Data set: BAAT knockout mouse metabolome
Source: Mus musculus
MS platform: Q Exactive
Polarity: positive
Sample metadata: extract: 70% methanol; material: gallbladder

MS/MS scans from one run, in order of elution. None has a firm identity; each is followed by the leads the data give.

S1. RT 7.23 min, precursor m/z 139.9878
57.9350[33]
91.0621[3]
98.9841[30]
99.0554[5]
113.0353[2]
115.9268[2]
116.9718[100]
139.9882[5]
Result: Reads as inorganic or metal-containing ion. Estimated probability 0.80.

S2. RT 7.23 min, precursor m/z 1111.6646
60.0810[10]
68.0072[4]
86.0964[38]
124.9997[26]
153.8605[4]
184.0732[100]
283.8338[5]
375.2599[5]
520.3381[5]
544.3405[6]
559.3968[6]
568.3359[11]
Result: Low-mass fragments fit 86.0964 C5H12N+, 60.0810 C3H10N+.

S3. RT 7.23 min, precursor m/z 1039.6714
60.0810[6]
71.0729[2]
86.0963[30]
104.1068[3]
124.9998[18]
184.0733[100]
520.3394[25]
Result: Best ion formula, uncertain: C52H101N2O14P2+. Class: Glycerophospholipids. Estimated probability 0.78.
Annotated peaks: m/z 60.0810 C3H10N+; m/z 86.0963 C5H12N+; m/z 124.9998 C2H6O4P+; m/z 184.0733 C5H15NO4P+

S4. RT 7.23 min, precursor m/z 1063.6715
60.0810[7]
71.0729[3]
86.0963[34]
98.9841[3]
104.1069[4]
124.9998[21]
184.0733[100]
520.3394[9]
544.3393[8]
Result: A weak lead: LPC 19:3, C27H50NO7P, [2M+H]+. This ion alone may not settle the call. Estimated probability 0.57.
Annotated peaks: m/z 60.0810 C3H10N+; m/z 86.0963 C5H12N+; m/z 124.9998 C2H6O4P+; m/z 184.0733 C5H15NO4P+

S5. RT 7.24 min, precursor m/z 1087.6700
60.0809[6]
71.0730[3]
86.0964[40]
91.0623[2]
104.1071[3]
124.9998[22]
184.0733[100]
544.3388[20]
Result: Best ion formula, uncertain: C56H101N2O14P2+. A better scan would help confirm this. Estimated probability 0.83.
Annotated peaks: m/z 60.0809 C3H10N+; m/z 86.0964 C5H12N+; m/z 124.9998 C2H6O4P+; m/z 184.0733 C5H15NO4P+

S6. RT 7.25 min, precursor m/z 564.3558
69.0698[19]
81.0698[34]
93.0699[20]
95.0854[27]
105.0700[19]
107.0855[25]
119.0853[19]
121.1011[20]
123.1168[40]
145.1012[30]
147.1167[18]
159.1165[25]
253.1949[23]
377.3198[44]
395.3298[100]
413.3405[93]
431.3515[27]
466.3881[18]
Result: C28H54NO8S+; most likely C28H50O8S as [M+NH4]+. No structure assigned. Class: Steroids and steroid derivatives. Estimated probability 0.84.
Annotated peaks: m/z 69.0698 C5H9+; m/z 81.0698 C6H9+; m/z 93.0699 C7H9+; m/z 95.0854 C7H11+; m/z 105.0700 C8H9+; m/z 107.0855 C8H11+; m/z 119.0853 C9H11+; m/z 121.1011 C9H13+; m/z 123.1168 C9H15+; m/z 145.1012 C11H13+; m/z 147.1167 C11H15+; m/z 159.1165 C12H15+; m/z 253.1949 C19H25+; m/z 466.3881 C28H52NO4+
Chance of each structure for C28H50O8S [M+NH4]+: CC(CCC(C)(O)C(C)(C)OS(=O)(=O)O)C1CCC2C3C(O)CC4CC(O)CCC4(C)C3CC(O)C12C (in silico): 13%; not listed: 87%

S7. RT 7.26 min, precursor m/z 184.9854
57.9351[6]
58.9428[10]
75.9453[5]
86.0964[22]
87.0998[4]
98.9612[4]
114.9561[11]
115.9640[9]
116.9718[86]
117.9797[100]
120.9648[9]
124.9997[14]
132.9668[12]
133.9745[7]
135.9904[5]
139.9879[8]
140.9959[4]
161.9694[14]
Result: Reads as inorganic or metal-containing ion. Estimated probability 0.80.

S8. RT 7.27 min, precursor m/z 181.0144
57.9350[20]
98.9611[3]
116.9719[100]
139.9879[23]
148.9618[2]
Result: Reads as inorganic or metal-containing ion. Estimated probability 0.80.

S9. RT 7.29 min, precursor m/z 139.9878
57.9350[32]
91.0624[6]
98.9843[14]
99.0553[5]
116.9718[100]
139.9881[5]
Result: Reads as inorganic or metal-containing ion. Estimated probability 0.80.

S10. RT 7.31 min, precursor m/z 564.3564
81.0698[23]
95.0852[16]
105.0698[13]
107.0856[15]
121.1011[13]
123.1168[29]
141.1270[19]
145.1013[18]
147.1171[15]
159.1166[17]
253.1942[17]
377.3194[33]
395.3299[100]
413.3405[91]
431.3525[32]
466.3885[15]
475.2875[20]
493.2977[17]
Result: C28H54NO8S+; most likely C28H50O8S as [M+NH4]+. No structure assigned. Class: Steroids and steroid derivatives. Estimated probability 0.84.
Annotated peaks: m/z 81.0698 C6H9+; m/z 95.0852 C7H11+; m/z 105.0698 C8H9+; m/z 107.0856 C8H11+; m/z 121.1011 C9H13+; m/z 123.1168 C9H15+; m/z 141.1270 C9H17O+; m/z 145.1013 C11H13+; m/z 147.1171 C11H15+; m/z 159.1166 C12H15+; m/z 253.1942 C19H25+; m/z 466.3885 C28H52NO4+; m/z 475.2875 C28H43O4S+; m/z 493.2977 C28H45O5S+
Chance of each structure for C28H50O8S [M+NH4]+: CC(CCC(C)(O)C(C)(C)OS(=O)(=O)O)C1CCC2C3C(O)CC4CC(O)CCC4(C)C3CC(O)C12C (in silico): 13%; not listed: 87%

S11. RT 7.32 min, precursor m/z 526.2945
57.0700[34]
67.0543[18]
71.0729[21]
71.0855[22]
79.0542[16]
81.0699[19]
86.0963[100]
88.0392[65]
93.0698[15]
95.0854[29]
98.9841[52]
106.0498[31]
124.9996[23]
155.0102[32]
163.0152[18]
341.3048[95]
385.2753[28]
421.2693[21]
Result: Best ion formula, uncertain: C27H45NO7P+. Estimated probability 0.76.
Annotated peaks: m/z 57.0700 C4H9+; m/z 67.0543 C5H7+; m/z 71.0855 C5H11+; m/z 79.0542 C6H7+; m/z 81.0699 C6H9+; m/z 86.0963 C5H12N+; m/z 88.0392 C3H6NO2+; m/z 93.0698 C7H9+; m/z 95.0854 C7H11+; m/z 98.9841 H4O4P+; m/z 106.0498 C3H8NO3+; m/z 124.9996 C2H6O4P+; m/z 155.0102 C3H8O5P+; m/z 163.0152 C5H8O4P+; m/z 341.3048 C21H41O3+; m/z 421.2693 C21H42O6P+

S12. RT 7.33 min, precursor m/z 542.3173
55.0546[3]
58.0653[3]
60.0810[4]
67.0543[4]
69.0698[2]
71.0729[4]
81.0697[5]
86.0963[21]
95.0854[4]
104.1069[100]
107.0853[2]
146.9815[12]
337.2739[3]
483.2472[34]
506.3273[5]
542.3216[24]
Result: Low-mass fragments fit 104.1069 C5H14NO+, 86.0963 C5H12N+, 81.0697 C6H9+.

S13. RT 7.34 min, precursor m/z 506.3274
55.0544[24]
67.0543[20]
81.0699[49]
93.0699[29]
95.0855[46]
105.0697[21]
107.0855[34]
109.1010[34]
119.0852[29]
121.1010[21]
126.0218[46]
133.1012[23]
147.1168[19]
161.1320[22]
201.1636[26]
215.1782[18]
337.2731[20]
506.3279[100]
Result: Tentatively 3alpha,7alpha-dihydroxy-5beta-cholestan-26-oyl taurine, CC(CCCC(C)C1CCC2C3C(O)CC4CC(O)CCC4(C)C3CCC12C)C(=O)NCCS(=O)(=O)O or a related isomer (C29H51NO6S, [M+H-2H2O]+). Class: Steroids and steroid derivatives. Estimated probability 0.50.
Annotated peaks: m/z 55.0544 C4H7+; m/z 67.0543 C5H7+; m/z 81.0699 C6H9+; m/z 93.0699 C7H9+; m/z 95.0855 C7H11+; m/z 105.0697 C8H9+; m/z 107.0855 C8H11+; m/z 109.1010 C8H13+; m/z 119.0852 C9H11+; m/z 121.1010 C9H13+; m/z 126.0218 C2H8NO3S+; m/z 133.1012 C10H13+; m/z 147.1168 C11H15+; m/z 161.1320 C12H17+; m/z 201.1636 C15H21+; m/z 337.2731 C21H37O3+; m/z 506.3279 precursor
Chance of each structure for C29H51NO6S [M+H-2H2O]+: 3alpha,7alpha-dihydroxy-5beta-cholestan-26-oyl taurine, CC(CCCC(C)C1CCC2C3C(O)CC4CC(O)CCC4(C)C3CCC12C)C(=O)NCCS(=O)(=O)O: 39%; not listed: 61%

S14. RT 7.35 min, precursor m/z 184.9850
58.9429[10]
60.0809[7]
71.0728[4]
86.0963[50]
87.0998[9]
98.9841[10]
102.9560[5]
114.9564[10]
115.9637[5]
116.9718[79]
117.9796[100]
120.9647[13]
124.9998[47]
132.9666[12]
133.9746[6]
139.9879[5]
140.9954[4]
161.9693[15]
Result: Reads as inorganic or metal-containing ion. Estimated probability 0.80.

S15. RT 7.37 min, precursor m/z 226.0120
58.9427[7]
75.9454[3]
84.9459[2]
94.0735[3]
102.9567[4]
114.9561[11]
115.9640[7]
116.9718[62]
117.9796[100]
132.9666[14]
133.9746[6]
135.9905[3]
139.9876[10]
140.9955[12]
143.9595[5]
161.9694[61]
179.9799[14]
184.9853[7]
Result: Reads as inorganic or metal-containing ion. Estimated probability 0.80.

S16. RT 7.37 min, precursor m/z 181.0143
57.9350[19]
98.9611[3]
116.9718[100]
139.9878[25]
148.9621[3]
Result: Reads as inorganic or metal-containing ion. Estimated probability 0.80.

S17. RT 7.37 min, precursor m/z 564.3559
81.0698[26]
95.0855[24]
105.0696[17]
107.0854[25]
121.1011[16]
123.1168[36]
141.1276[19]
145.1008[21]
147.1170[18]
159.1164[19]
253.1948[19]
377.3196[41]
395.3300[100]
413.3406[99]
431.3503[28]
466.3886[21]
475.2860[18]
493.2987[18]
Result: Ion formula C28H54NO8S+; adduct and structure open. Class: Steroids and steroid derivatives. Estimated probability 0.94.
Annotated peaks: m/z 81.0698 C6H9+; m/z 95.0855 C7H11+; m/z 105.0696 C8H9+; m/z 107.0854 C8H11+; m/z 121.1011 C9H13+; m/z 123.1168 C9H15+; m/z 141.1276 C9H17O+; m/z 145.1008 C11H13+; m/z 147.1170 C11H15+; m/z 159.1164 C12H15+; m/z 253.1948 C19H25+; m/z 466.3886 C28H52NO4+; m/z 475.2860 C28H43O4S+; m/z 493.2987 C28H45O5S+

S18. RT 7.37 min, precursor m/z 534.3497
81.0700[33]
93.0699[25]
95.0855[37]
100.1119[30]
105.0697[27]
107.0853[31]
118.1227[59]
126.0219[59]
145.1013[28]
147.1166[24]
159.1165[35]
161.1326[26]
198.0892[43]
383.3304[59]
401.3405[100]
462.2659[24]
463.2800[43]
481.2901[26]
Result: Low-mass fragments fit 161.1326 C12H17+, 159.1165 C12H15+, 147.1166 C11H15+, 145.1013 C11H13+, 118.1227 C6H16NO+, 107.0853 C8H11+, 105.0697 C8H9+, 100.1119 C6H14N+, 95.0855 C7H11+, 93.0699 C7H9+, 81.0700 C6H9+.

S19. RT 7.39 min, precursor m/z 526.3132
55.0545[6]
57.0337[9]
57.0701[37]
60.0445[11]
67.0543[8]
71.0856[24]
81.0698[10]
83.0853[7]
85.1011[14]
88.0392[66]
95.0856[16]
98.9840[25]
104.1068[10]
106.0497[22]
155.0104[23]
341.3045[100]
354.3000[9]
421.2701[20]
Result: A weak lead: LPS 18:0, C24H48NO9P, [M+H]+. Estimated probability 0.69.
Annotated peaks: m/z 55.0545 C4H7+; m/z 57.0337 C3H5O+; m/z 57.0701 C4H9+; m/z 60.0445 C2H6NO+; m/z 67.0543 C5H7+; m/z 71.0856 C5H11+; m/z 81.0698 C6H9+; m/z 83.0853 C6H11+; m/z 85.1011 C6H13+; m/z 88.0392 C3H6NO2+; m/z 95.0856 C7H11+; m/z 98.9840 H4O4P+; m/z 104.1068 C5H14NO+; m/z 106.0497 C3H8NO3+; m/z 155.0104 C3H8O5P+; m/z 341.3045 C21H41O3+; m/z 354.3000 C21H40NO3+; m/z 421.2701 C21H42O6P+

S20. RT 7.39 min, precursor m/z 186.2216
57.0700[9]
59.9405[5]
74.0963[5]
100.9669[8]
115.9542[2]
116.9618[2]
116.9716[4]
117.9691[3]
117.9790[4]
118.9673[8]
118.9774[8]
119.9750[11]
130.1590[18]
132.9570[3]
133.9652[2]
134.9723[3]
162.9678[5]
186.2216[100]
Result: Ion formula C12H28N+; adduct and structure open.

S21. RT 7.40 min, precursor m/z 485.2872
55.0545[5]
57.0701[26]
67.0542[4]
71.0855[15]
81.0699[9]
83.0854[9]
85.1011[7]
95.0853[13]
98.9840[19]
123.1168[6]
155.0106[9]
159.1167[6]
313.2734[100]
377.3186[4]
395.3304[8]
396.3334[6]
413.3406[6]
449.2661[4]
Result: A weak lead: LPG 16:0, C22H45O9P, [M+H]+. Estimated probability 0.66.
Annotated peaks: m/z 55.0545 C4H7+; m/z 57.0701 C4H9+; m/z 67.0542 C5H7+; m/z 71.0855 C5H11+; m/z 81.0699 C6H9+; m/z 83.0854 C6H11+; m/z 85.1011 C6H13+; m/z 95.0853 C7H11+; m/z 98.9840 H4O4P+; m/z 123.1168 C9H15+; m/z 155.0106 C3H8O5P+; m/z 159.1167 C12H15+; m/z 313.2734 C19H37O3+; m/z 449.2661 C22H42O7P+

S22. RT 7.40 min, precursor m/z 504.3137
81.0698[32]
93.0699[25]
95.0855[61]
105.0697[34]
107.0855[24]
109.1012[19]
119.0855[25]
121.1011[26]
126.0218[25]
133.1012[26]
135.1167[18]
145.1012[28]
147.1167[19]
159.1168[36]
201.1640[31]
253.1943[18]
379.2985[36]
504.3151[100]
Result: Candidate ion formulas, none certain: C29H46NO4S+ 0.77. Under C29H46NO4S+: assigned ions: 379.2985 C27H39O+, 253.1943 C19H25+, 201.1640 C15H21+, 159.1168 C12H15+, 147.1167 C11H15+, 145.1012 C11H13+, 135.1167 C10H15+, 133.1012 C10H13+, 126.0218 C2H8NO3S+, 121.1011 C9H13+, 119.0855 C9H11+, 109.1012 C8H13+, 107.0855 C8H11+, 105.0697 C8H9+, 95.0855 C7H11+, 93.0699 C7H9+, 81.0698 C6H9+.

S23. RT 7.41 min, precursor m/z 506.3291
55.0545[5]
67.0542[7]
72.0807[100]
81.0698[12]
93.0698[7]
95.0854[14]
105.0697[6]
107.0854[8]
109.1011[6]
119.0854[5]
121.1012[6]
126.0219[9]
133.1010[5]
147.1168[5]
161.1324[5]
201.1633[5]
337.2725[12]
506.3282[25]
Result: C29H48NO4S+; most likely C29H51NO6S as [M+H-2H2O]+. No structure assigned. Class: Steroids and steroid derivatives. A better scan would help confirm this. Estimated probability 0.82.
Annotated peaks: m/z 55.0545 C4H7+; m/z 67.0542 C5H7+; m/z 72.0807 C4H10N+; m/z 81.0698 C6H9+; m/z 93.0698 C7H9+; m/z 95.0854 C7H11+; m/z 105.0697 C8H9+; m/z 107.0854 C8H11+; m/z 109.1011 C8H13+; m/z 119.0854 C9H11+; m/z 121.1012 C9H13+; m/z 126.0219 C2H8NO3S+; m/z 133.1010 C10H13+; m/z 147.1168 C11H15+; m/z 161.1324 C12H17+; m/z 201.1633 C15H21+; m/z 337.2725 C21H37O3+; m/z 506.3282 precursor
Chance of each structure for C29H51NO6S [M+H-2H2O]+: 3alpha,7alpha-dihydroxy-5beta-cholestan-26-oyl taurine, CC(CCCC(C)C1CCC2C3C(O)CC4CC(O)CCC4(C)C3CCC12C)C(=O)NCCS(=O)(=O)O: 31%; not listed: 69%

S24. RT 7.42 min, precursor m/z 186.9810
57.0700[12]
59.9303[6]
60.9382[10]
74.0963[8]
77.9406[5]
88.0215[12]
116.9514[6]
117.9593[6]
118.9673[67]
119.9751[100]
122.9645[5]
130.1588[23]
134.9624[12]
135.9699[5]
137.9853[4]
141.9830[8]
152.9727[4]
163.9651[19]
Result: Reads as inorganic or metal-containing ion. Estimated probability 0.80.

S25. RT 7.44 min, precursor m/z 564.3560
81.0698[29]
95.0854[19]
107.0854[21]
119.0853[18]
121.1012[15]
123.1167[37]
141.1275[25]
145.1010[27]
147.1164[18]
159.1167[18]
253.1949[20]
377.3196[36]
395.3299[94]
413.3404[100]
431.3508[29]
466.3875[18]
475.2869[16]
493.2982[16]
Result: C28H54NO8S+; most likely C28H50O8S as [M+NH4]+. No structure assigned. Class: Steroids and steroid derivatives. Estimated probability 0.85.
Annotated peaks: m/z 81.0698 C6H9+; m/z 95.0854 C7H11+; m/z 107.0854 C8H11+; m/z 119.0853 C9H11+; m/z 121.1012 C9H13+; m/z 123.1167 C9H15+; m/z 141.1275 C9H17O+; m/z 145.1010 C11H13+; m/z 147.1164 C11H15+; m/z 159.1167 C12H15+; m/z 253.1949 C19H25+; m/z 466.3875 C28H52NO4+; m/z 475.2869 C28H43O4S+; m/z 493.2982 C28H45O5S+
Chance of each structure for C28H50O8S [M+NH4]+: CC(CCC(C)(O)C(C)(C)OS(=O)(=O)O)C1CCC2C3C(O)CC4CC(O)CCC4(C)C3CC(O)C12C (in silico): 13%; not listed: 87%
